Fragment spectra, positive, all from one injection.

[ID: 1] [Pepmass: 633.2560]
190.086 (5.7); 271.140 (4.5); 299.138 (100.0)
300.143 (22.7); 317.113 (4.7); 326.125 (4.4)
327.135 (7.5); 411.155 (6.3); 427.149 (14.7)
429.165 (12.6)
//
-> Ranked ion formulas (unconfirmed): C33H37N4O9+ (100% of fragment height). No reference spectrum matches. It comes off at 289 s.

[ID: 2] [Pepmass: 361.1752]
187.122 (28.1) C12H15N2+; 213.101 (42.0) C13H13N2O+; 215.117 (100.0) C13H15N2O+
224.107 (78.3) C15H14NO+; 225.104 (48.0); 226.109 (32.7)
227.117 (40.6) C14H15N2O+; 241.132 (85.3) C15H17N2O+; 299.140 (30.3) C17H19N2O3+ (loss of C2H6O2)
300.143 (27.9)
//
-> Best ion formula, uncertain: C19H25N2O5+. A better scan would help confirm this. It comes off at 295 s.

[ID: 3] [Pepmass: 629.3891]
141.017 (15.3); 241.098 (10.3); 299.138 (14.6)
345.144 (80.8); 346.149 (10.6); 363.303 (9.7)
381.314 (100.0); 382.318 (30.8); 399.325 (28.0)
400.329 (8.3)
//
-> Likely formula C33H56O11 ([M+H]+, ion C33H57O11+). Much of the strong signal is not assigned to this ion. It comes off at 298 s.

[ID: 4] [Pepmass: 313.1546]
211.124 (40.4) C14H15N2+; 225.100 (54.2) C14H13N2O+ (loss of C4H8O2); 226.106 (31.1)
227.118 (24.8) C14H15N2O+ (loss of C4H6O2); 239.117 (100.0) C15H15N2O+ (loss of C3H6O2); 240.125 (51.4)
241.132 (26.0) C15H17N2O+ (loss of C3H4O2); 254.140 (33.5); 271.142 (43.0) C16H19N2O2+ (loss of C2H2O)
313.154 (61.5) precursor
//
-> Likely formula C18H20N2O3 ([M+H]+, ion C18H21N2O3+). It comes off at 298 s.

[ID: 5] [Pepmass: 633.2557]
205.097 (6.6) C11H13N2O2+; 255.113 (11.4); 286.130 (6.6)
299.139 (100.0) C17H19N2O3+; 300.143 (19.8); 301.117 (12.1) C16H17N2O4+
327.133 (10.5) C18H19N2O4+; 427.149 (15.1); 429.164 (13.4)
633.255 (35.9) precursor
//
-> Best ion formula, uncertain: C33H37N4O9+. It comes off at 304 s.

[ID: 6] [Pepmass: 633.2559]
205.097 (6.2) C11H13N2O2+; 255.112 (10.6) C15H15N2O2+; 286.130 (6.5)
299.138 (100.0) C17H19N2O3+; 300.142 (19.3); 301.118 (9.7) C16H17N2O4+
327.133 (9.2); 427.150 (14.0); 429.165 (12.5)
633.256 (30.0) precursor
//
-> Best ion formula, uncertain: C33H37N4O9+. It comes off at 305 s.

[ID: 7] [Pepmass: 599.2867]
267.113 (12.5); 285.123 (54.3) C16H17N2O3+; 299.138 (100.0) C17H19N2O3+
300.144 (26.3); 301.154 (28.2) C17H21N2O3+; 313.154 (70.6) C18H21N2O3+
314.158 (16.2); 582.261 (33.7) C34H36N3O6+ (loss of NH3); 583.264 (12.8)
599.286 (24.7) precursor
//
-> Tentatively C=CC1=C(C)C(=Cc2[nH]c(Cc3[nH]c(C=C4NC(=O)C(C)=C4C=C)c(C)c3CCC(=O)O)c(CCC(=O)OC)c2C)NC1=O or a related isomer (C34H38N4O6, [M+H]+). It comes off at 306 s.
Ranked candidates for C34H38N4O6 [M+H]+: C=CC1=C(C)C(=Cc2[nH]c(Cc3[nH]c(C=C4NC(=O)C(C)=C4C=C)c(C)c3CCC(=O)O)c(CCC(=O)OC)c2C)NC1=O 10%; C=CC1=C(C)C(=O)NC1=Cc1[nH]c(Cc2[nH]c(C=C3NC(=O)C(C)=C3C=C)c(C)c2CCC(=O)OC)c(CCC(=O)O)c1C 4%; other 86%

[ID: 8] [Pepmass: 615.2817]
243.111 (16.5) C14H15N2O2+; 271.143 (3.3); 285.123 (46.6) C16H17N2O3+
286.127 (11.1); 299.138 (100.0) C17H19N2O3+; 300.142 (22.8)
313.152 (18.1); 314.158 (4.4); 317.149 (18.8) C17H21N2O4+
318.152 (3.6)
//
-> Best ion formula, uncertain: C34H39N4O7+. It comes off at 309 s.

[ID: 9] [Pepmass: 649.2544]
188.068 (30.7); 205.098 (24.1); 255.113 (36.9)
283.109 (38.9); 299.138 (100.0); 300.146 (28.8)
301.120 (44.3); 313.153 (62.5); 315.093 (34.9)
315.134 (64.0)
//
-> No confident formula. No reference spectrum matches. It comes off at 310 s.

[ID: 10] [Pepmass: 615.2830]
243.114 (15.0); 255.112 (3.5); 285.122 (44.6) C16H17N2O3+
286.126 (5.2); 299.140 (100.0); 300.143 (15.7)
313.155 (5.4); 317.149 (17.5); 318.151 (3.6)
597.272 (4.3) C34H37N4O6+ (loss of H2O)
//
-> Best ion formula, uncertain: C34H39N4O7+. It comes off at 310 s.

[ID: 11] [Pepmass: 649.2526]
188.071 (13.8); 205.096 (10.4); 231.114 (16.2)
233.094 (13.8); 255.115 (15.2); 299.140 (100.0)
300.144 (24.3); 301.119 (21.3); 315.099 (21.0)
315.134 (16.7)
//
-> No confident formula. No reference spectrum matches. It comes off at 313 s.

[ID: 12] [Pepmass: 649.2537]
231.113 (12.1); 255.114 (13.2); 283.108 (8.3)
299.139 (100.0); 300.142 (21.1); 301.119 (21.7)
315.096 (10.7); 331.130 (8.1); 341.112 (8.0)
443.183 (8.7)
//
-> No confident formula. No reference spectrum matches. It comes off at 316 s.

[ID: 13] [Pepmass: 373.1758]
213.102 (18.3) C13H13N2O+; 225.103 (42.8) C14H13N2O+; 226.107 (27.2) C11H16NO4+
239.118 (36.0) C15H15N2O+; 241.134 (27.7) C15H17N2O+; 271.145 (28.3) C16H19N2O2+
282.112 (23.8) C17H16NO3+ (loss of C3H9NO2); 299.139 (100.0) C17H19N2O3+ (loss of C3H6O2); 300.141 (33.0)
313.153 (37.1) C18H21N2O3+ (loss of C2H4O2)
//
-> Likely formula C20H24N2O5 ([M+H]+, ion C20H25N2O5+). It comes off at 322 s.

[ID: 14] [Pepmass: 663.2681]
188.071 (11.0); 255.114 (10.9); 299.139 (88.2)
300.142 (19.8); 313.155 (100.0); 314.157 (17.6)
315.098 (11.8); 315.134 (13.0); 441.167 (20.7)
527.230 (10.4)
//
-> No confident formula. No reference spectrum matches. It comes off at 323 s.

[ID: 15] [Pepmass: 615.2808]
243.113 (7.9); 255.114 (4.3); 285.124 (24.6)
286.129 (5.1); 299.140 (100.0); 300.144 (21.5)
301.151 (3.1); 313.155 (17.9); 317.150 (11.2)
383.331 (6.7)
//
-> Best ion formula, uncertain: C34H39N4O7+. It comes off at 327 s.

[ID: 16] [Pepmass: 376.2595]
208.144 (10.1) C11H18N3O+; 209.128 (34.8) C11H17N2O2+; 218.129 (11.9) C12H16N3O+
275.176 (15.7) C16H23N2O2+; 292.201 (44.7) C16H26N3O2+ (loss of C5H8O); 293.186 (20.3)
300.142 (9.2); 302.187 (44.6) C17H24N3O2+ (loss of C4H10O); 314.159 (7.3)
376.259 (100.0) precursor
//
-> Tentatively CC(C)(C)C(=O)Nc1cc(NC(=O)C(C)(C)C)cc(NC(=O)C(C)(C)C)c1 (C21H33N3O3, [M+H]+). Class: Benzene and substituted derivatives. It comes off at 328 s.
Ranked candidates for C21H33N3O3 [M+H]+: CC(C)(C)C(=O)Nc1cc(NC(=O)C(C)(C)C)cc(NC(=O)C(C)(C)C)c1 68%; other 32%

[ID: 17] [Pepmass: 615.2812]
243.112 (5.8) C14H15N2O2+; 285.125 (25.9); 299.139 (100.0)
300.144 (23.7); 313.155 (8.2); 317.150 (6.2)
365.320 (18.0); 366.322 (5.7); 383.331 (13.6)
384.337 (5.1)
//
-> Best ion formula, uncertain: C34H39N4O7+. A better scan would help confirm this. It comes off at 329 s.

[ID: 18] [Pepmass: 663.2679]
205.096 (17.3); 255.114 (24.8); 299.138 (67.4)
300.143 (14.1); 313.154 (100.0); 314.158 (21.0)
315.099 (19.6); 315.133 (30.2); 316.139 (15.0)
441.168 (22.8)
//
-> No confident formula. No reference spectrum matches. It comes off at 330 s.

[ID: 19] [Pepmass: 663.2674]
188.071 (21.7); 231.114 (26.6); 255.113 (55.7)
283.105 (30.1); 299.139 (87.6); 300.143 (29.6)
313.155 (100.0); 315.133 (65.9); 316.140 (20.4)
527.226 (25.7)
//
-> No confident formula. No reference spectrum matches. It comes off at 331 s.

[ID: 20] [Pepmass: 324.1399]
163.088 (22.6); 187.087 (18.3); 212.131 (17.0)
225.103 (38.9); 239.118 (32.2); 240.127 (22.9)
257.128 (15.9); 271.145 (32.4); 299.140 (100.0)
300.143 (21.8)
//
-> Likely calcium adduct ion: CaC16H27NOCl+. It comes off at 335 s.

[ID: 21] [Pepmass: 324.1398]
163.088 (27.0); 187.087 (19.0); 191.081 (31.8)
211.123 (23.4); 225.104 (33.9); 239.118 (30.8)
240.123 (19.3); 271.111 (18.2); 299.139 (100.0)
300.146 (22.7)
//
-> Likely calcium adduct ion: CaC16H27NOCl+. It comes off at 336 s.

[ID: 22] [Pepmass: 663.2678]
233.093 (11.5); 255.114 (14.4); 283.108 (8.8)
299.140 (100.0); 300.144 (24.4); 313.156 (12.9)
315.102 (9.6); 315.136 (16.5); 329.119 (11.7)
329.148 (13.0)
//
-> No confident formula. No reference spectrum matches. It comes off at 338 s.

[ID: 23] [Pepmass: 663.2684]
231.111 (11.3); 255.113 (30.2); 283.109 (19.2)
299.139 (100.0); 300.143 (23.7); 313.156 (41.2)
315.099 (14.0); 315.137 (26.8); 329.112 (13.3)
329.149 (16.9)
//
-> No confident formula. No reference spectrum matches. It comes off at 341 s.

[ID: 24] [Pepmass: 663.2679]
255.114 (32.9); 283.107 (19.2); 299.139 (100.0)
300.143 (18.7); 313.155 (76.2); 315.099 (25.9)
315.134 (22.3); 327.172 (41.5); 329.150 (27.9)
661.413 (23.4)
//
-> No confident formula. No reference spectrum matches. It comes off at 343 s.

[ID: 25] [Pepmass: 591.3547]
141.019 (14.4) C6H5O4+; 175.114 (10.2); 261.220 (13.0) C18H29O+
297.126 (16.8) C22H17O+; 311.142 (8.6) C23H19O+; 313.152 (10.4) C12H25O9+
379.302 (7.2); 397.312 (100.0) C27H41O2+; 398.313 (32.3)
415.321 (13.6) C27H43O3+
//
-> Best ion formula, uncertain: C33H51O9+. It comes off at 345 s.

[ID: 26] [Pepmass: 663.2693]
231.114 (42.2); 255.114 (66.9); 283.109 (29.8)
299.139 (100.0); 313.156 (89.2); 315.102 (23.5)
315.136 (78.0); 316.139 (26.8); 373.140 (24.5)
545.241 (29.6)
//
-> No confident formula. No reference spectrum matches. It comes off at 349 s.

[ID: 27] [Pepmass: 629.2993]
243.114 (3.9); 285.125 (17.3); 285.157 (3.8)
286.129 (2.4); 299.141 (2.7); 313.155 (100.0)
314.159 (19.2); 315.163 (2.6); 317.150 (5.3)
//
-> Best ion formula, uncertain: C35H41N4O7+. Class: Tetrapyrroles and derivatives. It comes off at 367 s.

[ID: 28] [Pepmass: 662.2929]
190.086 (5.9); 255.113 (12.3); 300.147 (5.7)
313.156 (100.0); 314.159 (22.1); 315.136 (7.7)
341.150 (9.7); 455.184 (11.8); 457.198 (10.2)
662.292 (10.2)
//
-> Ranked ion formulas (unconfirmed): C35H45NNaO10+ (100% of fragment height). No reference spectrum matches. It comes off at 372 s.

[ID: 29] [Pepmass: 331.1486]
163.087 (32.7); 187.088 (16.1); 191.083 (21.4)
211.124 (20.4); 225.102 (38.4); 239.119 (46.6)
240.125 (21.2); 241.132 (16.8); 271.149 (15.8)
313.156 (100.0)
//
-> Likely calcium adduct ion: CaC14H29NO3S+. It comes off at 372 s.

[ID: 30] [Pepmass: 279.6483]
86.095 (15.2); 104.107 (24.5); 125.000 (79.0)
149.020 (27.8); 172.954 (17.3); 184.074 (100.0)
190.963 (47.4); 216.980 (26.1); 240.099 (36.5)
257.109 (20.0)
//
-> No confident formula. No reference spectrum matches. It comes off at 374 s.

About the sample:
Species: Homo sapiens
MS platform: maXis
Sample: material: plasma
Project: S aureus infection biomarkers
